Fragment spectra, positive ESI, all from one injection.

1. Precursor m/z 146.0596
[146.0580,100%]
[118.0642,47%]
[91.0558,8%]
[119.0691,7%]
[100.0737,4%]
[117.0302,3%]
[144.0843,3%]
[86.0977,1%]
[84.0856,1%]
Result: Composition C9H8NO+; not identified further. This scan alone may not settle the call. It comes off at 1.0 min.
Peaks: m/z 146.0580 C9H8NO+ (precursor); m/z 118.0642 C8H8N+ (loss of CO); m/z 91.0558 C7H7+ (loss of C2HNO)

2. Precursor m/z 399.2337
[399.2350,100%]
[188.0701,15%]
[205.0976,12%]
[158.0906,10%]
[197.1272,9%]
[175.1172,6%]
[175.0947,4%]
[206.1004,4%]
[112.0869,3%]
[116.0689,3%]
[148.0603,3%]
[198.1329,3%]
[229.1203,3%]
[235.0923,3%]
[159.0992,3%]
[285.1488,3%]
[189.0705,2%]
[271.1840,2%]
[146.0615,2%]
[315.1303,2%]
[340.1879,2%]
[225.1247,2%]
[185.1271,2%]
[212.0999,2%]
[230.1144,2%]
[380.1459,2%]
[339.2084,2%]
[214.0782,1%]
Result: Best ion formula, uncertain: C17H31N6O5+. The call may need more than this one scan. It comes off at 1.2 min.
Peaks: m/z 399.2350 C17H31N6O5+ (precursor); m/z 340.1879 C16H26N3O5+ (loss of CH5N3); m/z 285.1488 C14H17N6O+; m/z 230.1144 C9H16N3O4+; m/z 205.0976 C11H13N2O2+; m/z 197.1272 C10H17N2O2+; m/z 188.0701 C11H10NO2+; m/z 185.1271 C9H17N2O2+; m/z 175.1172 C6H15N4O2+; m/z 146.0615 C9H8NO+; m/z 112.0869 C5H10N3+

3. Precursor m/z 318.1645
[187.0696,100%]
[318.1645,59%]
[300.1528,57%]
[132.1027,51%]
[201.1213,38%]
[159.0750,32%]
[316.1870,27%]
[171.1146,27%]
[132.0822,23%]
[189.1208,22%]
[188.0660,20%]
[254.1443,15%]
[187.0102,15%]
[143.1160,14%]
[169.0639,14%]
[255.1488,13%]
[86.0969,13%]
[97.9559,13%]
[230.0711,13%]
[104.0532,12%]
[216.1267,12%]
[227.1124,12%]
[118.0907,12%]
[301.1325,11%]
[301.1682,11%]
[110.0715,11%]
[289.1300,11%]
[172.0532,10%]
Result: Best ion formula, uncertain: C13H24N3O6+. This scan alone may not settle the call. It comes off at 1.2 min.
Peaks: m/z 318.1645 C13H24N3O6+ (precursor); m/z 300.1528 C13H22N3O5+ (loss of H2O); m/z 201.1213 C9H17N2O3+; m/z 188.0660 C6H10N3O4+; m/z 187.0696 C7H11N2O4+; m/z 169.0639 C12H9O+; m/z 159.0750 C6H11N2O3+; m/z 143.1160 C7H15N2O+; m/z 132.1027 C6H14NO2+; m/z 132.0822 C9H10N+; m/z 110.0715 C5H8N3+; m/z 86.0969 C5H12N+
Chance of each structure for C13H23N3O6 [M+H]+: Glu-Gly-Ile, CCC(C)C(NC(=O)CNC(=O)C(N)CCC(=O)O)C(=O)O: 12%; Glu-Gly-Leu, CC(C)CC(NC(=O)CNC(=O)C(N)CCC(=O)O)C(=O)O: 4%; something else: 84%

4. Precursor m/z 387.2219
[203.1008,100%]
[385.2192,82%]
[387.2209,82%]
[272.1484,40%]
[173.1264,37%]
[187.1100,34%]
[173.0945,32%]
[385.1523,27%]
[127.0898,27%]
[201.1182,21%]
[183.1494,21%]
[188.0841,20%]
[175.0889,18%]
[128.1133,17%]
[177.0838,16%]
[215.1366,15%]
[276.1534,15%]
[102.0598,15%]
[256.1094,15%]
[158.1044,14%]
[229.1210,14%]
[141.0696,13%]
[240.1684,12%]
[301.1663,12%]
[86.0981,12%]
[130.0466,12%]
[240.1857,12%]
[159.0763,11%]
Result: C17H31N4O6+; most likely C17H30N4O6 as [M+H]+. No structure assigned. This scan alone may not settle the call. It comes off at 1.3 min.
Peaks: m/z 387.2209 C17H31N4O6+ (precursor); m/z 276.1534 C11H22N3O5+; m/z 272.1484 C13H22NO5+; m/z 256.1094 C14H14N3O2+; m/z 240.1684 C12H22N3O2+; m/z 229.1210 C15H17O2+; m/z 215.1366 C10H19N2O3+; m/z 203.1008 C8H15N2O4+; m/z 183.1494 C10H19N2O+; m/z 173.1264 C8H17N2O2+; m/z 159.0763 C6H11N2O3+; m/z 141.0696 C11H9+; m/z 86.0981 C5H12N+

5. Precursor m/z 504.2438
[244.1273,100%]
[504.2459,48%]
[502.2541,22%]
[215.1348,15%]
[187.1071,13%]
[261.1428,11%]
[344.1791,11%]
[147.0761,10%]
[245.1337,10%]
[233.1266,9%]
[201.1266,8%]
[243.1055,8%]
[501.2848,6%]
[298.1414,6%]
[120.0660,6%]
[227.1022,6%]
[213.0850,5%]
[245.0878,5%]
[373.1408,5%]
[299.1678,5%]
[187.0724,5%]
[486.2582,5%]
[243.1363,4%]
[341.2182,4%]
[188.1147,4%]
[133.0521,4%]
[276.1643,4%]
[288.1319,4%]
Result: C24H34N5O7+; most likely C24H33N5O7 as [M+H]+. No structure assigned. This scan alone may not settle the call. It comes off at 1.3 min.
Peaks: m/z 504.2459 C24H34N5O7+ (precursor); m/z 373.1408 C19H21N2O6+; m/z 261.1428 C11H21N2O5+; m/z 245.1337 C19H17+; m/z 245.0878 C8H13N4O5+; m/z 227.1022 C10H15N2O4+; m/z 201.1266 C14H17O+; m/z 188.1147 C6H14N5O2+; m/z 187.1071 C8H15N2O3+; m/z 187.0724 C7H11N2O4+; m/z 147.0761 C5H11N2O3+; m/z 120.0660 C4H10NO3+
Chance of each structure for C24H33N5O7 [M+H]+: NC(=O)CCC(NC(=O)C1CCCN1C(=O)C(Cc1ccc(O)cc1)NC(=O)C1CCCN1)C(=O)O (in silico): 13%; something else: 87%

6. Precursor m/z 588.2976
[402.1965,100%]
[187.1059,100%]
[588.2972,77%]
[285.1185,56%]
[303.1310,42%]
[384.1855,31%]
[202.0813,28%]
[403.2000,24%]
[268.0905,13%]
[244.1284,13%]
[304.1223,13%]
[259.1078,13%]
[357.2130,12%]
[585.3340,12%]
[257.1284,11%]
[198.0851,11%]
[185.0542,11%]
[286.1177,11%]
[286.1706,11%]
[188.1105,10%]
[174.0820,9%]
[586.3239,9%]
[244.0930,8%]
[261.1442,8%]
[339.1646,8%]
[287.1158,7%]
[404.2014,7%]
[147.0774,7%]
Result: Best ion formula, uncertain: C24H42N7O10+. Class: Carboxylic acids and derivatives. It comes off at 1.4 min.
Peaks: m/z 588.2972 C24H42N7O10+ (precursor); m/z 286.1706 C8H24N5O6+; m/z 286.1177 C15H16N3O3+; m/z 259.1078 C14H15N2O3+; m/z 257.1284 C15H17N2O2+; m/z 147.0774 C5H11N2O3+

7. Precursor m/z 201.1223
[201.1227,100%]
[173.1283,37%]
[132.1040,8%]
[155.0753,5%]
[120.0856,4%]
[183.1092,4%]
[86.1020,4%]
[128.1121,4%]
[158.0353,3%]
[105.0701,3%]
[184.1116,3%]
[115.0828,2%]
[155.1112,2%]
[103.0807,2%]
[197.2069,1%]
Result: Best ion formula, uncertain: C9H17N2O3+. This scan alone may not settle the call. It comes off at 1.4 min.
Peaks: m/z 201.1227 C9H17N2O3+ (precursor); m/z 173.1283 C8H17N2O2+ (loss of CO); m/z 105.0701 C8H9+ (loss of CH8N2O3)
Chance of each structure: Serylleucine, CC(C)CC(NC(=O)C(N)CO)C(=O)O as [M+H-H2O]+: 13%; CC(C)CC1N=C(O)C(CO)N=C1O as [M+H]+: 8%; something else: 79%

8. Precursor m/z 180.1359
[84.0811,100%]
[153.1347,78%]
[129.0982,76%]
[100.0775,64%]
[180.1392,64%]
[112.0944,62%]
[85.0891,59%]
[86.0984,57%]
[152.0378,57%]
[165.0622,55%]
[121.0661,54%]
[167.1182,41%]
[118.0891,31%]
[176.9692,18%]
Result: Best ion formula, uncertain: C11H18NO+. This scan alone may not settle the call. It comes off at 1.5 min.

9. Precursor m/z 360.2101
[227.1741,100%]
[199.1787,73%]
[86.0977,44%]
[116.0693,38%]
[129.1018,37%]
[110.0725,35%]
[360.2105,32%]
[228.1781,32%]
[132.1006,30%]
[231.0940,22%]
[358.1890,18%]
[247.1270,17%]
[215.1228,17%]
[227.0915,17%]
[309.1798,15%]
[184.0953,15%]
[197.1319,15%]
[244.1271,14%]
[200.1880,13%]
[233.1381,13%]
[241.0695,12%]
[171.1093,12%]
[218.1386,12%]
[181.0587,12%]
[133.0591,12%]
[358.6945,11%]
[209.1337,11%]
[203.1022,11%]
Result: C16H30N3O6+; most likely C16H29N3O6 as [M+H]+. No structure assigned. This scan alone may not settle the call. It comes off at 1.6 min.
Peaks: m/z 360.2105 C16H30N3O6+ (precursor); m/z 247.1270 C10H19N2O5+; m/z 244.1271 C10H18N3O4+; m/z 233.1381 C11H21O5+; m/z 227.1741 C12H23N2O2+; m/z 227.0915 C11H15O5+; m/z 218.1386 C10H20NO4+; m/z 203.1022 C8H15N2O4+; m/z 199.1787 C11H23N2O+; m/z 197.1319 C15H17+; m/z 184.0953 C9H14NO3+; m/z 181.0587 C8H9N2O3+; m/z 133.0591 C4H9N2O3+; m/z 132.1006 C6H14NO2+; m/z 129.1018 C6H13N2O+; m/z 116.0693 C5H10NO2+; m/z 86.0977 C5H12N+
Chance of each structure for C16H29N3O6 [M+H]+: Leu-Leu-Asp, CC(C)CC(N)C(=O)NC(CC(C)C)C(=O)NC(CC(=O)O)C(=O)O: 9%; Ile-Ile-Asp, CCC(C)C(N)C(=O)NC(C(=O)NC(CC(=O)O)C(=O)O)C(C)CC: 8%; Leu-Ile-Asp, CCC(C)C(NC(=O)C(N)CC(C)C)C(=O)NC(CC(=O)O)C(=O)O: 8%; Ile-Leu-Asp, CCC(C)C(N)C(=O)NC(CC(C)C)C(=O)NC(CC(=O)O)C(=O)O: 8%; something else: 67%

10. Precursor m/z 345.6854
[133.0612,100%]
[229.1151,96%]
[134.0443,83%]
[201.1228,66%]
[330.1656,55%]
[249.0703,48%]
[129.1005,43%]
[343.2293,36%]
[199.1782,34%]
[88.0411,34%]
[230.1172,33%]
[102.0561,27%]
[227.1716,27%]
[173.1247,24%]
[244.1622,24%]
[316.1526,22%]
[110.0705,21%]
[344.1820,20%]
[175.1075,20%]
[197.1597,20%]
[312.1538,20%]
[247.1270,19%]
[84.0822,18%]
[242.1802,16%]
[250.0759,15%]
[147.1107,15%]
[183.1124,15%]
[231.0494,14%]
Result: Small ions: 102.0561 C4H8NO2+, 84.0822 C5H10N+. Commonly read as 84.0822 (lysine or pipecolate immonium), though other structures fit. Formula: undetermined. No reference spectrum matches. It comes off at 1.8 min.

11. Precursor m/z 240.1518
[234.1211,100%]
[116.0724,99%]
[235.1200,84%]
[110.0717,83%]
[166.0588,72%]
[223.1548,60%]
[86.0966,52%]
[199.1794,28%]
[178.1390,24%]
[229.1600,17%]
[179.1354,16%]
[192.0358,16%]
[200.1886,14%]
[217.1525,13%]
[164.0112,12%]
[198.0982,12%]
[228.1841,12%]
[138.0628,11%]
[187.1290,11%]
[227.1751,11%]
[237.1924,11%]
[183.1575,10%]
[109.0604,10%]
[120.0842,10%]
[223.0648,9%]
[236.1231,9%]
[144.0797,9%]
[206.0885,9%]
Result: Small ions: 86.0966 C5H12N+. Commonly read as 86.0966 (leucine or isoleucine immonium), though other structures fit. Formula: undetermined. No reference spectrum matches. It comes off at 2.1 min.

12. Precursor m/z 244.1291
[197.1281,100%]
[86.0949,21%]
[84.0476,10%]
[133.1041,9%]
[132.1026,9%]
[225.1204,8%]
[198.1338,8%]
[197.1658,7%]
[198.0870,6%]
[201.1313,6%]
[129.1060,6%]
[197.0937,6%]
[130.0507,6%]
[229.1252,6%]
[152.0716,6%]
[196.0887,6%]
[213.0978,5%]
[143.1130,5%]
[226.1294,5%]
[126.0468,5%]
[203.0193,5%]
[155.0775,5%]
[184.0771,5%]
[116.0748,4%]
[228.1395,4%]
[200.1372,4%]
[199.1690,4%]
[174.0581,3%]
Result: Composition C10H18N3O4+; not identified further. It comes off at 2.2 min.

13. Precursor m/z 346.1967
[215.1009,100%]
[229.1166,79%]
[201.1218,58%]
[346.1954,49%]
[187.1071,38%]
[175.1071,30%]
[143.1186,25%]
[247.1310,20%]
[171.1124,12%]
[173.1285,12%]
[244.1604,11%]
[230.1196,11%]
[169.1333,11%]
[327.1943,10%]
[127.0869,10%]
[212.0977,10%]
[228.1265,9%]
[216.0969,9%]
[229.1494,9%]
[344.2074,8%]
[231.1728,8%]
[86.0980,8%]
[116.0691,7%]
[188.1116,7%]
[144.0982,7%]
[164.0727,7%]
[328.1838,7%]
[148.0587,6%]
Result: Best ion formula, uncertain: C15H28N3O6+. It comes off at 2.3 min.
Peaks: m/z 346.1954 C15H28N3O6+ (precursor); m/z 328.1838 C15H26N3O5+ (loss of H2O); m/z 229.1166 C10H17N2O4+; m/z 216.0969 C8H14N3O4+; m/z 215.1009 C9H15N2O4+; m/z 201.1218 C9H17N2O3+; m/z 187.1071 C8H15N2O3+; m/z 175.1071 C7H15N2O3+; m/z 173.1285 C8H17N2O2+; m/z 171.1124 C8H15N2O2+; m/z 169.1333 C9H17N2O+; m/z 148.0587 C5H10NO4+; m/z 143.1186 C7H15N2O+; m/z 127.0869 C6H11N2O+; m/z 116.0691 C5H10NO2+; m/z 86.0980 C5H12N+
Chance of each structure for C15H27N3O6 [M+H]+: Leu-Asp-Val, CC(C)CC(N)C(=O)NC(CC(=O)O)C(=O)NC(C(=O)O)C(C)C: 30%; Val-Asp-Leu, CC(C)CC(NC(=O)C(CC(=O)O)NC(=O)C(N)C(C)C)C(=O)O: 12%; Val-Asp-Ile, CCC(C)C(NC(=O)C(CC(=O)O)NC(=O)C(N)C(C)C)C(=O)O: 6%; something else: 52%

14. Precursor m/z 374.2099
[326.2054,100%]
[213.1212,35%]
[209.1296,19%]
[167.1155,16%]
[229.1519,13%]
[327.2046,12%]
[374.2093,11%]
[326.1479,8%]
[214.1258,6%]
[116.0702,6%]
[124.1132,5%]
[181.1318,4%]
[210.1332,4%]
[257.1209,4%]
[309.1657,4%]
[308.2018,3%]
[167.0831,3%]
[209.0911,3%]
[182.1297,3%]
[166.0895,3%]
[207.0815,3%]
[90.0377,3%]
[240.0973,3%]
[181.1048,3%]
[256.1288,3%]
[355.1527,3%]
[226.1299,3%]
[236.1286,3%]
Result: Mass differences fit CH4S to 326.2054. Small ions: 124.1132 C8H14N+, 116.0702 C5H10NO2+. Formula: undetermined. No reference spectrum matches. It comes off at 3.4 min.

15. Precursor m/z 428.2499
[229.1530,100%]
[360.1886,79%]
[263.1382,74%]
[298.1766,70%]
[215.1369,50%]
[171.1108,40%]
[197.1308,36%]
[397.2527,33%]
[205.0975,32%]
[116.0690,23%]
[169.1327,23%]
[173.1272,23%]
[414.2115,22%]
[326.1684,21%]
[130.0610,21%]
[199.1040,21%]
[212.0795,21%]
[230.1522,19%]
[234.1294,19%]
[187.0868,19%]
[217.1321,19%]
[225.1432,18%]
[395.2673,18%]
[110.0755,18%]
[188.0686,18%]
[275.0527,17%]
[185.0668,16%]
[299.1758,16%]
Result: Mass differences fit C5H8 to 360.1886. Small ions: 116.0690 C5H10NO2+. Formula: undetermined. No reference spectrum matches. It comes off at 3.4 min.

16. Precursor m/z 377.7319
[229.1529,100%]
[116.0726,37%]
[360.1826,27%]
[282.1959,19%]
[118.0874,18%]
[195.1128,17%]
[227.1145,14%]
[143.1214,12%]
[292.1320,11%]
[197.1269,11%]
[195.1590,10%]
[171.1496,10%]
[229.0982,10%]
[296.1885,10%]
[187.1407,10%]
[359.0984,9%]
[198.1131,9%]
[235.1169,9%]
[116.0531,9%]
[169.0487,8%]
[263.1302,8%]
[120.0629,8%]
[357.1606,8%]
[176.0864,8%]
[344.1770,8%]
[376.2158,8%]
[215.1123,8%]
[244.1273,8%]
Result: Small ions: 118.0874 C5H12NO2+. Formula: undetermined. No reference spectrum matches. It comes off at 3.5 min.

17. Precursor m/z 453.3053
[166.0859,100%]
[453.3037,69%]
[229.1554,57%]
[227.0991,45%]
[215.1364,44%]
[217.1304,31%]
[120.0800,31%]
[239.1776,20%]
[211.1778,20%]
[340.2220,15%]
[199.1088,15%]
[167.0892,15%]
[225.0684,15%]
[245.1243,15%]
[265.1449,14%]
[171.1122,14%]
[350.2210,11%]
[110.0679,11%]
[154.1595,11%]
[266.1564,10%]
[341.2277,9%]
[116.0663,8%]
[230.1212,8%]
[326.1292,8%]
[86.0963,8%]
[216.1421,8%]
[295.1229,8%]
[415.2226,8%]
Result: Small ions: 154.1595 C10H20N+, 86.0963 C5H12N+. Formula: undetermined. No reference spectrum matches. It comes off at 3.6 min.

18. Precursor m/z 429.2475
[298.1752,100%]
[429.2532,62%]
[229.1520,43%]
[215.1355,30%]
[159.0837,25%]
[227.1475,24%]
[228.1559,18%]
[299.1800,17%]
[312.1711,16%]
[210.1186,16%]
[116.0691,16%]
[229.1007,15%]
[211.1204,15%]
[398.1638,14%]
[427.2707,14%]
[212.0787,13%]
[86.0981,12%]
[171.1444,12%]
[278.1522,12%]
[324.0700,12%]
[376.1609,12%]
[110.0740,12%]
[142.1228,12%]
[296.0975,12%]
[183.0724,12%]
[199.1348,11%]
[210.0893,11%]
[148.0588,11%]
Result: Small ions: 116.0691 C5H10NO2+, 86.0981 C5H12N+. Formula: undetermined. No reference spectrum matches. It comes off at 3.6 min.

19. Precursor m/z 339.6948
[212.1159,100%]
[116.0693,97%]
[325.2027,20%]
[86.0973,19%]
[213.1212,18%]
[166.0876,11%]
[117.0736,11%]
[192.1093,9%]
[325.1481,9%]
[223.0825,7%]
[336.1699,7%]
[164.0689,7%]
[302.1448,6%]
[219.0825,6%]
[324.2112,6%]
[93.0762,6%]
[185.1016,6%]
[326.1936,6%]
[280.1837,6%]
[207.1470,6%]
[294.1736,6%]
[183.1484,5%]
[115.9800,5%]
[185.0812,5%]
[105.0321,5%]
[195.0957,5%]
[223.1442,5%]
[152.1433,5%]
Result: Small ions: 116.0693 C5H10NO2+, 86.0973 C5H12N+. Commonly read as 86.0973 (leucine or isoleucine immonium), though other structures fit. Formula: undetermined. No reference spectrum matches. It comes off at 3.7 min.

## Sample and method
Sample origin: Staphylococcus epidermidis
Mass spectrometer: maXis
Setting: healthy human skin isolate
Material: bacterial culture supernatant extract
Medium: Tryptic Soy Broth
Extract: methanol
Data set: Staphylococcus healthy skin isolates
